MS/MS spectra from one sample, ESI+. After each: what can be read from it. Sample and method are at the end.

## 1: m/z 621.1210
# above 20% of base peak
301.0683 [C14H14NaO6+],257.0786 [C13H14NaO4+]
# 5-20%
343.0424 [C15H12NaO8+],302.0716,299.0527 [C14H12NaO6+],283.0579 [C14H12NaO5+]
# below 5%
344.0459,325.0316,284.0614,265.0474,258.0819,217.0862
Annotation: Best ion formula, uncertain: C29H26NaO14+. This ion alone may not settle the call. (p = 0.71). It comes off at 3.5 min.

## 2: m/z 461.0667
# above 20% of base peak
461.0669 [precursor],420.0977,325.0836 [C16H18ClO5+],313.0109 [C13H10ClO7+],307.0732 [C16H16ClO4+],295.0007 [C13H8ClO6+],267.0057 [C12H8ClO5+],228.9899 [C9H6ClO5+],227.0106 [C10H8ClO4+],200.9950 [C8H6ClO4+],131.0526 [C6H11OS+],123.0805 [C8H11O+],113.0420 [C6H9S+],113.0056 [C5H5OS+],81.0699 [C6H9+]
# 5-20%
239.0107 [C11H8ClO4+],184.0969,95.0856 [C7H11+]
Annotation: C19H22ClO9S+; most likely C19H21ClO9S as [M+H]+. No structure assigned. Likely class: Macrolides and analogues. (p = 0.86). It comes off at 3.6 min.

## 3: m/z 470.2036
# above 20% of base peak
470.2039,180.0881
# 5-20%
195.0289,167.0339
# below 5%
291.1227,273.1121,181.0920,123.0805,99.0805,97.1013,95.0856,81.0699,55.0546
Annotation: Unknown. It comes off at 3.6 min.

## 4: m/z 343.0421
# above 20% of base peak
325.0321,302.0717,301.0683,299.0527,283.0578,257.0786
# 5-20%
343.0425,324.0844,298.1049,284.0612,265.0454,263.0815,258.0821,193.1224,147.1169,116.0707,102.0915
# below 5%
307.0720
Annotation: C15H12NaO8+; most likely C15H12O8 as [M+Na]+. No structure assigned. Much of the strong signal is not assigned to this ion. It comes off at 3.5 min.

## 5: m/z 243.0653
# above 20% of base peak
243.0653 [precursor]
# 5-20%
233.0810,215.0704 [C13H11O3+ loss of CO],199.0755 [C13H11O2+ loss of CO2],187.0755 [C12H11O2+ loss of C2O2],184.0520 [C12H8O2+•]
# below 5%
228.0419,216.0738,200.0469,188.0788,183.0443 [C12H7O2+ loss of C2H4O2],177.0547 [C10H9O3+ loss of C4H2O],171.0804 [C12H11O+ loss of C2O3],169.0649 [C12H9O+ loss of C2H2O3],167.0493 [C12H7O+ loss of C2H4O3],159.0805 [C11H11O+ loss of C3O3],156.0570,128.0621
Annotation: C14H11O4+; most likely C14H10O4 as [M+H]+. No structure assigned. (p = 0.90). It comes off at 3.5 min.

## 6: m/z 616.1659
# above 20% of base peak
303.0501 [C15H11O7+],261.0759 [C14H13O5+],217.0860 [C13H13O3+]
# 5-20%
321.0605 [C15H13O8+],304.0535,279.0864 [C14H15O6+],277.0707 [C14H13O6+],262.0791,257.0448 [C14H9O5+],243.0653 [C14H11O4+],235.0966 [C13H15O4+],231.0653 [C13H11O4+],152.0566
# below 5%
581.3843,259.0604,233.0814,120.0573,84.0806
Annotation: C29H30NO14+; most likely C29H26O14 as [M+NH4]+. No structure assigned. A better scan would help confirm this. (p = 0.76). It comes off at 3.5 min.

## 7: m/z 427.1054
# above 20% of base peak
427.1064 [precursor],291.1228 [C16H19O5+],279.0498 [C13H11O7+],273.1123 [C16H17O4+],261.0399 [C13H9O6+],259.0635 [C11H15O5S+],233.0446 [C12H9O5+],231.0683 [C10H15O4S+],213.0581 [C10H13O3S+],195.0291 [C9H7O5+],169.0497 [C8H9O4+],167.0341 [C8H7O4+],137.0460,136.0619,123.0805 [C8H11O+],123.0441 [C7H7O2+],113.0056 [C5H5OS+],81.0699 [C6H9+]
Annotation: C19H23O9S+; most likely C19H22O9S as [M+H]+. No structure assigned. (p = 0.97). It comes off at 3.5 min.
Candidates for C19H22O9S [M+H]+, with the chance of each: Cyclosulfoxicurvularin, CC1CCCC2C(C(=O)c3c(O)cc(O)cc3CC(=O)O1)C(O)(C(=O)O)C[S+]2[O-]: 20%; other: 80%

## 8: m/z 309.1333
# above 20% of base peak
291.1229 [C16H19O5+ loss of H2O],273.1123 [C16H17O4+ loss of 2 H2O],245.1174 [C15H17O3+ loss of CH2O2 + H2O],169.0497 [C8H9O4+],167.0340 [C8H7O4+],123.0442 [C7H7O2+],99.0805 [C6H11O+],81.0700 [C6H9+]
# 5-20%
231.1016 [C14H15O3+ loss of C2H6O3],213.0911 [C14H13O2+ loss of C2H8O4],205.0496 [C11H9O4+],203.1066 [C13H15O2+],195.0290 [C9H7O5+],193.0497 [C10H9O4+],165.0549 [C9H9O3+],141.0910 [C8H13O2+],123.0805 [C8H11O+],95.0856 [C7H11+]
Annotation: [M+H]+ of C16H20O6; best candidate, uncertain: 11-Hydroxycurvularin, CC1CCCC(O)CC(=O)c2c(O)cc(O)cc2CC(=O)O1. (p = 0.65). It comes off at 3.5 min.
Candidates for C16H20O6 [M+H]+, with the chance of each: 11-Hydroxycurvularin, CC1CCCC(O)CC(=O)c2c(O)cc(O)cc2CC(=O)O1: 65%; Curvulone C, CC1CCCC(CC(=O)c2c(O)cc(O)cc2CC(=O)O)O1: 9%; Sumalactone D, CC(O)C1CCCCC(=O)c2c(O)cc(O)cc2CC(=O)O1: 4%; other: 22%

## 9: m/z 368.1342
# above 20% of base peak
327.0477,210.1126 [C11H16NO3+],198.1125 [C10H16NO3+],154.0500 [C7H8NO3+],95.0856 [C7H11+]
# 5-20%
305.2083,289.1069 [C16H17O5+ loss of CH5NO3],261.0750 [C14H13O5+],211.1154,195.0295 [C9H7O5+],168.0655 [C8H10NO3+],167.0340 [C8H7O4+],155.0532,121.0650 [C8H9O+],97.0651 [C6H9O+],93.0701 [C7H9+],70.0892,67.0544 [C5H7+]
Annotation: Best ion formula, uncertain: C17H22NO8+. A better scan would help confirm this. (p = 0.80). It comes off at 3.5 min.

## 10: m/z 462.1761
# above 20% of base peak
261.0760 [C14H13O5+],217.0860 [C13H13O3+],184.0970 [C9H14NO3+]
# 5-20%
262.0792,243.0653 [C14H11O4+],235.0967 [C13H15O4+],233.0811 [C13H13O4+],202.1804,185.1004,167.0703 [C9H11O3+],139.0752 [C8H11O2+]
# below 5%
420.0978,378.0506,218.0894,215.0704,189.0911,125.0598 [C7H9O2+],102.0915
Annotation: C23H28NO9+; most likely C23H27NO9 as [M+H]+. No structure assigned. (p = 0.81). It comes off at 3.5 min.

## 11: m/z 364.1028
# above 20% of base peak
305.0656 [C15H13O7+ loss of C2H5NO],263.0551 [C13H11O6+],261.0758 [C14H13O5+],243.0653 [C14H11O4+],219.0652 [C12H11O4+]
# 5-20%
306.0690,287.0551 [C15H11O6+ loss of C2H7NO2],269.0445 [C15H9O5+ loss of C2H9NO3],262.0792,245.0446 [C13H9O5+],217.0859 [C13H13O3+],213.0547 [C13H9O3+],191.0703 [C11H11O3+]
# below 5%
323.0767,259.0603 [C14H11O5+],233.0809,220.0685,215.0703
Annotation: Best ion formula, uncertain: C17H18NO8+. (p = 0.77). It comes off at 3.6 min.

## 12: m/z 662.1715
# above 20% of base peak
323.0762 [C15H15O8+],305.0657 [C15H13O7+],263.0552 [C13H11O6+],261.0760 [C14H13O5+],219.0653 [C12H11O4+]
# 5-20%
324.0796,306.0691,303.0501 [C15H11O7+],287.0551 [C15H11O6+],269.0446 [C15H9O5+],262.0794,243.0652 [C14H11O4+]
# below 5%
291.0541,277.0710,259.0602 [C14H11O5+],245.0444 [C13H9O5+],231.0651,217.0862
Annotation: C30H32NO16+; most likely C15H14O8 as [2M+NH4]+. No structure assigned. This ion alone may not settle the call. (p = 0.71). It comes off at 3.5 min.

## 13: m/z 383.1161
# above 20% of base peak
383.1161 [precursor],365.1058 [C18H21O6S+ loss of H2O],347.0947 [C18H19O5S+ loss of 2 H2O],343.0424,305.0657 [C15H13O7+ loss of C3H10S],299.0525,291.1228 [C16H19O5+ loss of C2H4O2S],261.0758 [C14H13O5+],235.1078,219.0652 [C12H11O4+],195.0289 [C9H7O5+],193.0497 [C10H9O4+],171.0838 [C9H15OS+],167.0339 [C8H7O4+],139.0503,123.0805 [C8H11O+],95.0856 [C7H11+],81.0699 [C6H9+]
Annotation: C18H23O7S+; most likely C18H22O7S as [M+H]+. No structure assigned. A better scan would help confirm this. (p = 0.84). It comes off at 3.5 min.
Candidates for C18H22O7S [M+H]+, with the chance of each: CC1CCCC(SCC(=O)O)CC(=O)c2c(O)cc(O)cc2CC(=O)O1 (in silico): 8%; CC1CC(C)OC(=O)c2c(O)cc(O)cc2CSCC(=O)C(=O)C(O)C1: 3%; other: 89%

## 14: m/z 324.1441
# above 20% of base peak
305.0649,269.0445,263.0552,262.0793,261.0759 [C14H13O5+ loss of C2H9NO],243.0653 [C14H11O4+ loss of C2H11NO2],220.0686,219.0652 [C12H11O4+],191.0704 [C11H11O3+]
# 5-20%
306.0693,283.0575,270.0479,264.0585,245.0447,244.0687,217.0859 [C13H13O3+],215.0707 [C13H11O3+],213.0546 [C13H9O3+]
Annotation: Best ion formula, uncertain: C16H22NO6+. (p = 0.68). It comes off at 3.5 min.

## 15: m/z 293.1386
# above 20% of base peak
293.1378 [precursor],275.1275 [C16H19O4+ loss of H2O],257.0806,229.1222 [C15H17O2+ loss of CH2O2 + H2O],207.0654 [C11H11O4+ loss of C5H10O],205.0496 [C11H9O4+ loss of C5H12O],193.0496 [C10H9O4+],181.0495 [C9H9O4+],179.0339 [C9H7O4+],177.0546 [C10H9O3+],161.0597 [C10H9O2+],125.0961 [C8H13O+],123.0441 [C7H7O2+],107.0855 [C8H11+],97.1012 [C7H13+],81.0699 [C6H9+],79.0543 [C6H7+],55.0546 [C4H7+]
Annotation: [M+H]+ of C16H20O5; a weak lead is curvularin, CC1CCCCCC(=O)c2c(O)cc(O)cc2CC(=O)O1 or something close to it. (p = 0.50). It comes off at 3.5 min.

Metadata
Sample origin: Alternaria
MS platform: Q Exactive
Study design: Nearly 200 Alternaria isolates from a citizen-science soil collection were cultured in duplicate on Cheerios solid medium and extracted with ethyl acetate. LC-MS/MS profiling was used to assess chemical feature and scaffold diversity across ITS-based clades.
Time: 3 weeks
Extract: ethyl acetate
Method: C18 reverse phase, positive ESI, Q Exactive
Material: fungal culture extract
Title: Chemical and Genetic Fungal Diversity
